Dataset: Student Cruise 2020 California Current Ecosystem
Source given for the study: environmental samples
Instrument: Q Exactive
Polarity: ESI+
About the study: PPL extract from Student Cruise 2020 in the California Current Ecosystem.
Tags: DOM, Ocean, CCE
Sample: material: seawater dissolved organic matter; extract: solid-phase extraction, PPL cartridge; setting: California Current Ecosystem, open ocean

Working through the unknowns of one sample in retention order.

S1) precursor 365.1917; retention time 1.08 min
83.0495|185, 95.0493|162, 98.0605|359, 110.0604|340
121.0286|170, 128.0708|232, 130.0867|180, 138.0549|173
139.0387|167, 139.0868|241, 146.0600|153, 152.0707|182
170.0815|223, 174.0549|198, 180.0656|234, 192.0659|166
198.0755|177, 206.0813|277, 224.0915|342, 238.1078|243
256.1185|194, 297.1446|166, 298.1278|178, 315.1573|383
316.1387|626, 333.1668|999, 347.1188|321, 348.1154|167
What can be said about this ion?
Ion formula probably C15H29N2O8+.
Peak assignments: 83.0495: C5H7O+; 95.0493: C6H7O+; 98.0605: C5H8NO+; 110.0604: C6H8NO+; 121.0286: C7H5O2+; 128.0708: C6H10NO2+; 130.0867: C6H12NO2+; 138.0549: C7H8NO2+; 139.0387: C7H7O3+; 139.0868: C7H11N2O+; 146.0600: C9H8NO+; 152.0707: C8H10NO2+; 170.0815: C8H12NO3+; 174.0549: C10H8NO2+; 180.0656: C9H10NO3+; 192.0659: C10H10NO3+; 238.1078: C12H16NO4+; 256.1185: C12H18NO5+; 297.1446: C14H21N2O5+ loss of CH8O3; 333.1668: C14H25N2O7+ loss of CH4O

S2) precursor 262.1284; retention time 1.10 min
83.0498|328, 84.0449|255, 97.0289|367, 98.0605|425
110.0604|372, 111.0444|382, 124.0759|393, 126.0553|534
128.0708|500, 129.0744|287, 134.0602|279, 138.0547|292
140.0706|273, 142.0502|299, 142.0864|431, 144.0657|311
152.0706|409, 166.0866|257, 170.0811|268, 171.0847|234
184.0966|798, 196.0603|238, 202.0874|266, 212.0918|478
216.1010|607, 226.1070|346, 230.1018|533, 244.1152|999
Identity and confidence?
Likely formula C11H19NO6 ([M+H]+, ion C11H20NO6+).
Peak assignments: 83.0498: C5H7O+; 84.0449: C4H6NO+; 97.0289: C5H5O2+; 98.0605: C5H8NO+; 110.0604: C6H8NO+; 111.0444: C6H7O2+; 124.0759: C7H10NO+; 126.0553: C6H8NO2+; 128.0708: C6H10NO2+; 134.0602: C8H8NO+; 138.0547: C7H8NO2+; 140.0706: C7H10NO2+; 142.0502: C6H8NO3+; 142.0864: C7H12NO2+; 144.0657: C6H10NO3+; 152.0706: C8H10NO2+; 166.0866: C9H12NO2+ loss of C2H8O4; 170.0811: C8H12NO3+ loss of C3H8O3; 184.0966: C9H14NO3+ loss of C2H6O3; 196.0603: C9H10NO4+ loss of C2H10O2; 212.0918: C10H14NO4+ loss of CH6O2

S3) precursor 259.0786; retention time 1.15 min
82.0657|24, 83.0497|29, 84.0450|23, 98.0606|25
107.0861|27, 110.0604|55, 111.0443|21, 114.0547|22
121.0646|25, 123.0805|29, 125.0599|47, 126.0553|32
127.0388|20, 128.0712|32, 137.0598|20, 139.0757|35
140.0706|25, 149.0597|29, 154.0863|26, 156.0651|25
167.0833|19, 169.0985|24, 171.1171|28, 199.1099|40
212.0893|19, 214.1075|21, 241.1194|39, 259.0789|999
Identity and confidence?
Fragments with one fitting formula: 171.1171 C13H15+, 154.0863 C8H12NO2+, 140.0706 C7H10NO2+, 126.0553 C6H8NO2+, 110.0604 C6H8NO+, 107.0861 C8H11+, 83.0497 C5H7O+.
